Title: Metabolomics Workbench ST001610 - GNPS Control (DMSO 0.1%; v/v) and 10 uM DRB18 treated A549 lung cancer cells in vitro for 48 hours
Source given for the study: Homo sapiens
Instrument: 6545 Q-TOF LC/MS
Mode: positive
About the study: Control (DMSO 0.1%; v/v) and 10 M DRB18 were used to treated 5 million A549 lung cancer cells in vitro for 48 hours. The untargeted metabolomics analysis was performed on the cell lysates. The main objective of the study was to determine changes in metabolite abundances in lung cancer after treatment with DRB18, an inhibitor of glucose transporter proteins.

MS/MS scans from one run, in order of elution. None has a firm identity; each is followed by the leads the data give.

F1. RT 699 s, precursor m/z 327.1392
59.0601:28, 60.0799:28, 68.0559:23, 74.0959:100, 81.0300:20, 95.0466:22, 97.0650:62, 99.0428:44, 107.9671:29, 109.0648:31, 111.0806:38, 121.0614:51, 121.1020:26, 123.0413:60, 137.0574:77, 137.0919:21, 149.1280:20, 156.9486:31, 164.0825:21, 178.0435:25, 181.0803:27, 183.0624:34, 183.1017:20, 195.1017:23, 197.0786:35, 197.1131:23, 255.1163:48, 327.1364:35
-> Best ion formula, uncertain: C14H24NaO7+. This spectrum alone may not be enough to confirm it.
Peaks:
- 81.0300 C3H6NaO+
- 95.0466 C4H8NaO+
- 97.0650 C6H9O+
- 99.0428 C5H7O2+
- 109.0648 C7H9O+
- 111.0806 C7H11O+
- 121.0614 C6H10NaO+
- 123.0413 C5H8NaO2+
- 137.0574 C6H10NaO2+ (loss of C8H14O5)
- 164.0825 C10H12O2+•
- 183.0624 C7H12NaO4+ (loss of C7H12O3)
- 183.1017 C10H15O3+ (loss of C4H9NaO4)
- 195.1017 C11H15O3+ (loss of C3H9NaO4)
- 197.0786 C8H14NaO4+ (loss of C6H10O3)
- 197.1131 C9H18NaO3+ (loss of C5H6O4)
- 327.1364 C14H24NaO7+ (precursor)

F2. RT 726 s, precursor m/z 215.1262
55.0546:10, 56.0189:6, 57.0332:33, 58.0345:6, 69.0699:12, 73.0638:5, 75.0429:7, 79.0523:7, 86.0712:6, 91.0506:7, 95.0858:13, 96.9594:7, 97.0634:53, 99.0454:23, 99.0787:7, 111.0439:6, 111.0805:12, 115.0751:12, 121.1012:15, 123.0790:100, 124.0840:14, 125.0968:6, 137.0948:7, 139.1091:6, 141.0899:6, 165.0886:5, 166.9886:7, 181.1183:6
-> C11H19O4+; most likely C11H18O4 as [M+H]+. No structure assigned.
Peaks:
- 55.0546 C4H7+ (loss of C7H12O4)
- 57.0332 C3H5O+ (loss of C8H14O3)
- 69.0699 C5H9+ (loss of C6H10O4)
- 73.0638 C4H9O+ (loss of C7H10O3)
- 75.0429 C3H7O2+ (loss of C8H12O2)
- 95.0858 C7H11+ (loss of C4H8O4)
- 97.0634 C6H9O+ (loss of C5H10O3)
- 111.0439 C6H7O2+ (loss of C5H12O2)
- 111.0805 C7H11O+ (loss of C4H8O3)
- 115.0751 C6H11O2+ (loss of C5H8O2)
- 121.1012 C9H13+ (loss of C2H6O4)
- 123.0790 C8H11O+ (loss of C3H8O3)
- 125.0968 C8H13O+ (loss of C3H6O3)
- 137.0948 C9H13O+ (loss of C2H6O3)
- 141.0899 C8H13O2+ (loss of C3H6O2)

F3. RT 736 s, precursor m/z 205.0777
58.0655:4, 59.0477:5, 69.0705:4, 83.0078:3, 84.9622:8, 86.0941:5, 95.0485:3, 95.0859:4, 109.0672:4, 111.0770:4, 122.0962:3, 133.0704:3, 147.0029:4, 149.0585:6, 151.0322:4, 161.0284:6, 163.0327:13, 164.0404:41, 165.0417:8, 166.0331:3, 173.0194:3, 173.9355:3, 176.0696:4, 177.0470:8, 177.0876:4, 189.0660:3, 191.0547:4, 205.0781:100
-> Best ion formula, uncertain: C11H13N2S+. This spectrum alone may not be enough to confirm it.
Peaks:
- 58.0655 C3H8N+ (loss of C8H5NS)
- 69.0705 C5H9+ (loss of C6H4N2S)
- 95.0859 C7H11+ (loss of C4H2N2S)
- 151.0322 C7H7N2S+ (loss of C4H6)
- 161.0284 C9H7NS+•
- 163.0327 C8H7N2S+ (loss of C3H6)
- 164.0404 C8H8N2S+•
- 177.0470 C9H9N2S+ (loss of C2H4)
- 205.0781 C11H13N2S+ (precursor)
Possible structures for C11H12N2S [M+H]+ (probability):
- 1-methyl-2-prop-2-enylsulfanylbenzimidazole, C=CCSc1nc2ccccc2n1C 0.13
- something else 0.87

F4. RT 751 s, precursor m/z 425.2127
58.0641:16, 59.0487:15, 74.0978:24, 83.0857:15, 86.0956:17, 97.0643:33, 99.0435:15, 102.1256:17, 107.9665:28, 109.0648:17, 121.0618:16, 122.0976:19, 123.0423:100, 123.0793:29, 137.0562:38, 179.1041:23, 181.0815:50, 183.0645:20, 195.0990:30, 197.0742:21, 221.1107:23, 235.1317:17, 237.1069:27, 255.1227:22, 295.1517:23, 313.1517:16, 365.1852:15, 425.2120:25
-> By mass alone: 86.0956 C5H12N+, 83.0857 C6H11+, 59.0487 C3H7O+, 58.0641 C3H8N+. Commonly read as 86.0956 (leucine or isoleucine immonium), though other structures fit. Formula: undetermined. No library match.

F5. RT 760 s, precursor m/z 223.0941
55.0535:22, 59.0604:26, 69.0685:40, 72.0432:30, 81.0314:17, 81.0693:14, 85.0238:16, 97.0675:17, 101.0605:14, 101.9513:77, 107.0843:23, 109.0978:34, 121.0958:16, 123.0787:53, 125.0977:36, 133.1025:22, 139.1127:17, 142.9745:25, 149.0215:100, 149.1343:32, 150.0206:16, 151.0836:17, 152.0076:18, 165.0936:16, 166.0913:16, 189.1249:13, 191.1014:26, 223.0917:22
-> By mass alone: 121.0958 C4H13N2O2+, 81.0693 C6H9+, 72.0432 C3H6NO+, 59.0604 C2H7N2+, 55.0535 C4H7+. Formula: undetermined. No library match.

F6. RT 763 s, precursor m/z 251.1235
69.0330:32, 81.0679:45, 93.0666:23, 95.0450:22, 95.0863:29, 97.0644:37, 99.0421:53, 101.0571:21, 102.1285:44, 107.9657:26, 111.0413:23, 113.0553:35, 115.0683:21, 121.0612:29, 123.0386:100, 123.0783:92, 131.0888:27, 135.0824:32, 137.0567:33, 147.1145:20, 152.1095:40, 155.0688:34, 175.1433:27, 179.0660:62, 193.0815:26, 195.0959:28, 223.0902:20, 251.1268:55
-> By mass alone: 95.0863 C7H11+. Formula: undetermined. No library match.

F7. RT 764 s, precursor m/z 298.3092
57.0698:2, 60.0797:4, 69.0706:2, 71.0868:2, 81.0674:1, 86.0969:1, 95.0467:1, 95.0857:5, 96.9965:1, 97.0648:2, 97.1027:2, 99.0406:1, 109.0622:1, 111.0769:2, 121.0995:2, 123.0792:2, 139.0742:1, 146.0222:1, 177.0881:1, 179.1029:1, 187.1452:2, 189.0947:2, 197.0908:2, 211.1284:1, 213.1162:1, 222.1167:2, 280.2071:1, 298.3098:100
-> Best ion formula, uncertain: C19H40NO+.

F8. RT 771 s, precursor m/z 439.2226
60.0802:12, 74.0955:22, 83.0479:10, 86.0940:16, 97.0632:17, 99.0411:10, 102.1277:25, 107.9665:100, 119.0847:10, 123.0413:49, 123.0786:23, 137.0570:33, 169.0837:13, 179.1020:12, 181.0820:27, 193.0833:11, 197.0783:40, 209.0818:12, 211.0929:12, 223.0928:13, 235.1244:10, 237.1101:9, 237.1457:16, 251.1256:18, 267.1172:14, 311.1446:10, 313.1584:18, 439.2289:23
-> By mass alone: 119.0847 C9H11+, 102.1277 C6H16N+, 74.0955 C4H12N+, 60.0802 C3H10N+. Formula: undetermined. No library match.

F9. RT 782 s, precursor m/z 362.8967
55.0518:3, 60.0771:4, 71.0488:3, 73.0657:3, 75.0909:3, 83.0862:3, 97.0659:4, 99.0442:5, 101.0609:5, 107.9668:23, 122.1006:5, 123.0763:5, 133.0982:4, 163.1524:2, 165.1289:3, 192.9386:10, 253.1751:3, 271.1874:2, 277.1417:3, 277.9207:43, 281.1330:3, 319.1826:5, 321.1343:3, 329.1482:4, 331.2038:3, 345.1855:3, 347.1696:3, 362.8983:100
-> By mass alone: 99.0442 C5H7O2+, 83.0862 C6H11+, 75.0909 C3H11N2+. Formula: undetermined. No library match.

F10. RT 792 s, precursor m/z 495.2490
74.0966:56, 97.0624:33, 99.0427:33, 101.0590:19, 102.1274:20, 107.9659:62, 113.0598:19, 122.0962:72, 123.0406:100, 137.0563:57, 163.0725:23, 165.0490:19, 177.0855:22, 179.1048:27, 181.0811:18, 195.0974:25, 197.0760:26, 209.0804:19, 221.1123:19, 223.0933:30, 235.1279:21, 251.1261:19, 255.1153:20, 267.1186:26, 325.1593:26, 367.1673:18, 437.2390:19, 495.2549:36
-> By mass alone: 122.0962 C8H12N+, 113.0598 C6H9O2+, 102.1274 C6H16N+, 74.0966 C4H12N+. Formula: undetermined. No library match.

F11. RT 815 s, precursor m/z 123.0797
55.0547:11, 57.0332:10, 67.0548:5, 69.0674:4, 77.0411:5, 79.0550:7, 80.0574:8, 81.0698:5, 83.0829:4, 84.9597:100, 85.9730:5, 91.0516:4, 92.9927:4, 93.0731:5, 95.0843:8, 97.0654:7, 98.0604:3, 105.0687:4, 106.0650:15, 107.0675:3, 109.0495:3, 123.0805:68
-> Best ion formula, uncertain: C8H11O+.

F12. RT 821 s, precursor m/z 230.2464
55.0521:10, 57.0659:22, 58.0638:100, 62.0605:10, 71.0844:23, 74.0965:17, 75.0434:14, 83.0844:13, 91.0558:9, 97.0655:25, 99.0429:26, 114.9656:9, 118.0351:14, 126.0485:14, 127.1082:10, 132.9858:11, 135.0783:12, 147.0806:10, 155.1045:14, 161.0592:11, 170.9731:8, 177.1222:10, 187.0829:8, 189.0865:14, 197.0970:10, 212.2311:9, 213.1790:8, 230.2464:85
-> C14H32NO+; most likely C14H31NO as [M+H]+. No structure assigned.

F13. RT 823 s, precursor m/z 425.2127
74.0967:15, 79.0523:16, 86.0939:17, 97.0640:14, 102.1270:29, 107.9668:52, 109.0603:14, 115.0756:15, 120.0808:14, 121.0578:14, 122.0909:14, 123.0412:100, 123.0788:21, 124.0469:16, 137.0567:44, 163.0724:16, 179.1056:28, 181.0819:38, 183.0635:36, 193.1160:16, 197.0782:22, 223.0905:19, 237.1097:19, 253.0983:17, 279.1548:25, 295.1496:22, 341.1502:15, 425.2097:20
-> Losses from the precursor: C6H10O4 to 279.1548. By mass alone: 120.0808 C8H10N+, 115.0756 C6H11O2+, 102.1270 C6H16N+, 74.0967 C4H12N+. Formula: undetermined. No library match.

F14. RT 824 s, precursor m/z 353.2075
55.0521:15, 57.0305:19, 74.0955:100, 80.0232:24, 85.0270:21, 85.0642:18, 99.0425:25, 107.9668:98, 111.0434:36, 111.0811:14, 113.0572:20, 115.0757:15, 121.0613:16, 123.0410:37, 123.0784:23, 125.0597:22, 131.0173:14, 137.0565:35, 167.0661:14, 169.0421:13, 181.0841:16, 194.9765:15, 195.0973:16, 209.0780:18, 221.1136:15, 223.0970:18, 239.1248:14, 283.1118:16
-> By mass alone: 125.0597 C7H9O2+, 115.0757 C6H11O2+, 111.0811 C7H11O+, 80.0232 C3H2N3+, 74.0955 C4H12N+. Formula: undetermined. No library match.

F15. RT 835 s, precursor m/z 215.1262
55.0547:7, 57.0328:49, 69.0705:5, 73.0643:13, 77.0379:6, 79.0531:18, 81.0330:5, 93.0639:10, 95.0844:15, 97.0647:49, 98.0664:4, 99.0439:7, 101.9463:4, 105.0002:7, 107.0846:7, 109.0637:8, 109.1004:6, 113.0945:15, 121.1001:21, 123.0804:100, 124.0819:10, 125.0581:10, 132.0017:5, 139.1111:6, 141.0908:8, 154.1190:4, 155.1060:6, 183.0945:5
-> Best ion formula, uncertain: C11H19O4+. This spectrum alone may not be enough to confirm it.
Peaks:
- 55.0547 C4H7+ (loss of C7H12O4)
- 57.0328 C3H5O+ (loss of C8H14O3)
- 69.0705 C5H9+ (loss of C6H10O4)
- 73.0643 C4H9O+ (loss of C7H10O3)
- 77.0379 C6H5+ (loss of C5H14O4)
- 79.0531 C6H7+ (loss of C5H12O4)
- 81.0330 C5H5O+ (loss of C6H14O3)
- 95.0844 C7H11+ (loss of C4H8O4)
- 97.0647 C6H9O+ (loss of C5H10O3)
- 99.0439 C5H7O2+ (loss of C6H12O2)
- 107.0846 C8H11+ (loss of C3H8O4)
- 109.0637 C7H9O+ (loss of C4H10O3)
- 109.1004 C8H13+ (loss of C3H6O4)
- 121.1001 C9H13+ (loss of C2H6O4)
- 123.0804 C8H11O+ (loss of C3H8O3)
- 139.1111 C9H15O+ (loss of C2H4O3)
- 141.0908 C8H13O2+ (loss of C3H6O2)
- 155.1060 C9H15O2+ (loss of C2H4O2)

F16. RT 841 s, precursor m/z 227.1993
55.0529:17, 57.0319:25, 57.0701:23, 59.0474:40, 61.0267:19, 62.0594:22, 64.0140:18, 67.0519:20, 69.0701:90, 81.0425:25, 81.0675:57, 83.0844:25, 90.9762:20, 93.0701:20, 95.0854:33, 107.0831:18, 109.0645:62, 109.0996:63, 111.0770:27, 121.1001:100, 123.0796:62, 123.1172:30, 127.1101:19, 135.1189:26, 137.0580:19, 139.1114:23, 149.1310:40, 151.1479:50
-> C14H27O2+; most likely C14H26O2 as [M+H]+. No structure assigned. Much of the strong signal is not assigned to this ion.

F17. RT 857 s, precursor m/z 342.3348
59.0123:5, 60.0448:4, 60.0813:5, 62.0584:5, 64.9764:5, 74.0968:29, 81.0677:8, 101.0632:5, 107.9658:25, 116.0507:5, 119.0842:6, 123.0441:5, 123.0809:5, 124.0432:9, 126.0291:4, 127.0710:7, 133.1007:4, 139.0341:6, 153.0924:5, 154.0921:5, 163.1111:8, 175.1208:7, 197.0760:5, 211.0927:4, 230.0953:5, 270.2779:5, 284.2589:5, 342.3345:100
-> Best ion formula, uncertain: C21H44NO2+.

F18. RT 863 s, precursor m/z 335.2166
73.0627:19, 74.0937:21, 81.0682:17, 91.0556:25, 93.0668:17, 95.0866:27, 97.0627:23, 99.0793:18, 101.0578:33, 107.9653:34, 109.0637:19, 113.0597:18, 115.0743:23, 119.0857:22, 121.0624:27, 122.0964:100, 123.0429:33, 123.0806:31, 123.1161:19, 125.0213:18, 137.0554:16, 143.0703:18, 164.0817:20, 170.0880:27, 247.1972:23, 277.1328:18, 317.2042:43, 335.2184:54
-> By mass alone: 143.0703 C7H11O3+, 123.1161 C9H15+, 123.0806 C8H11O+, 122.0964 C8H12N+, 119.0857 C9H11+, 113.0597 C6H9O2+. Formula: undetermined. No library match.

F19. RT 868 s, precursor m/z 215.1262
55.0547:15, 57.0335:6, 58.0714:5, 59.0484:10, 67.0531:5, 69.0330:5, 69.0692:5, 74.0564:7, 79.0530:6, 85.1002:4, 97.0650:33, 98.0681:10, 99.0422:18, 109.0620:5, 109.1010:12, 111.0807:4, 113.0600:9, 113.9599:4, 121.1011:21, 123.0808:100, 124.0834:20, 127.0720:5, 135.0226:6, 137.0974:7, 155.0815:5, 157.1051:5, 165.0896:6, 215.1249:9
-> C11H19O4+; most likely C11H18O4 as [M+H]+. No structure assigned.
Peaks:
- 55.0547 C4H7+ (loss of C7H12O4)
- 57.0335 C3H5O+ (loss of C8H14O3)
- 59.0484 C3H7O+ (loss of C8H12O3)
- 67.0531 C5H7+ (loss of C6H12O4)
- 69.0330 C4H5O+ (loss of C7H14O3)
- 69.0692 C5H9+ (loss of C6H10O4)
- 79.0530 C6H7+ (loss of C5H12O4)
- 85.1002 C6H13+ (loss of C5H6O4)
- 97.0650 C6H9O+ (loss of C5H10O3)
- 109.1010 C8H13+ (loss of C3H6O4)
- 111.0807 C7H11O+ (loss of C4H8O3)
- 113.0600 C6H9O2+ (loss of C5H10O2)
- 121.1011 C9H13+ (loss of C2H6O4)
- 123.0808 C8H11O+ (loss of C3H8O3)
- 165.0896 C10H13O2+ (loss of CH6O2)
- 215.1249 C11H19O4+ (precursor)
